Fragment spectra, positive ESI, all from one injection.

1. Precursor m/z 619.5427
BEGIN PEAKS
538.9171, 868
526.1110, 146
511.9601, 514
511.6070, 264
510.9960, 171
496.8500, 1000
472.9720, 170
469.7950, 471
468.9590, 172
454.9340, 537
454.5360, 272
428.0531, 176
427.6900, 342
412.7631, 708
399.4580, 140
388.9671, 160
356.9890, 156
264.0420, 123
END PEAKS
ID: Reads as inorganic or metal-containing ion. Estimated probability 0.65. Eluted at 2522 s.

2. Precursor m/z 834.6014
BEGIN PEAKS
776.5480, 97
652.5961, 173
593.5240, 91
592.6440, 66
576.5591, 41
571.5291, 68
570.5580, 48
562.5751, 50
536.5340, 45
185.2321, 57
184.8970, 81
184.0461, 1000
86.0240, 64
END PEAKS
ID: Tentative composition C48H85NO8P+. Eluted at 2522 s.

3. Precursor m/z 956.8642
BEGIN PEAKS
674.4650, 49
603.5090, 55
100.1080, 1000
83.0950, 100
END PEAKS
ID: Tentative composition C61H114NO6+. Some main peaks are unassigned, so the spectrum may be mixed. Eluted at 2523 s.

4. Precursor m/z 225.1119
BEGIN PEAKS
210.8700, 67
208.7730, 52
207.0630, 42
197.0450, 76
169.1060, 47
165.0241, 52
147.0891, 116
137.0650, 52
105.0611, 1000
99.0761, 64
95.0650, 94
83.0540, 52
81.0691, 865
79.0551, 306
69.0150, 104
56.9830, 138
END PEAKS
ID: The ion is C12H17O4+. This scan alone may not settle the call. Eluted at 2523 s.

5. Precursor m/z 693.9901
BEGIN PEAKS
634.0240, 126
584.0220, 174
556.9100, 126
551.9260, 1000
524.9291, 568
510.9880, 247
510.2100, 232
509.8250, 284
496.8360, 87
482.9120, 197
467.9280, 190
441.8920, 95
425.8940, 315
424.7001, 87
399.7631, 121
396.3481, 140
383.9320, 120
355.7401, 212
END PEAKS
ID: Reads as inorganic or metal-containing ion. Estimated probability 0.65. Eluted at 2522 s.

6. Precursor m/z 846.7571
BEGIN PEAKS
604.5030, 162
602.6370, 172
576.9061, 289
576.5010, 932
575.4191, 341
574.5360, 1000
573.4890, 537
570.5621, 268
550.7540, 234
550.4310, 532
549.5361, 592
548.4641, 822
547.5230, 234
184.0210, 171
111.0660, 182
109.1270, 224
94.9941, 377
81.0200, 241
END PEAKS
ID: Tentative composition C53H100NO6+. This scan alone may not settle the call. Eluted at 2522 s.

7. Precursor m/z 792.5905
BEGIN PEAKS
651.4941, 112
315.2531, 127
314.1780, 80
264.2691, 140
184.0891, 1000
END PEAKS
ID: Likely the lipid PC 38:4 (C46H84NO8P, [M+H-H2O]+). Estimated probability 0.74. Eluted at 2522 s.
Fragment ions: 315.2531 C18H35O4+

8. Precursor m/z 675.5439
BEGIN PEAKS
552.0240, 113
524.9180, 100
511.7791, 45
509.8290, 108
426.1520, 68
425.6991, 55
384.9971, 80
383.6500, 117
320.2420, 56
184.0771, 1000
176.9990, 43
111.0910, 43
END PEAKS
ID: The ion is C37H76N2O6P+. Eluted at 2523 s.

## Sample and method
Source: Homo sapiens
Acquired on: Orbitrap Eclipse
Study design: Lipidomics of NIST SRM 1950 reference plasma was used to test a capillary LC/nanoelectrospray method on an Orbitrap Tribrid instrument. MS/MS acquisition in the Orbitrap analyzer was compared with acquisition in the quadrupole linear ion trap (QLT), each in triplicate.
Method: MS/MS in quadrupole linear ion trap
Material: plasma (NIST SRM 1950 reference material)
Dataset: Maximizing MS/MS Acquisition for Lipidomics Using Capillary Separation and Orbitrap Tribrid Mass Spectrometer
Tags: lipidomics, nanoLC, tribrid instrument
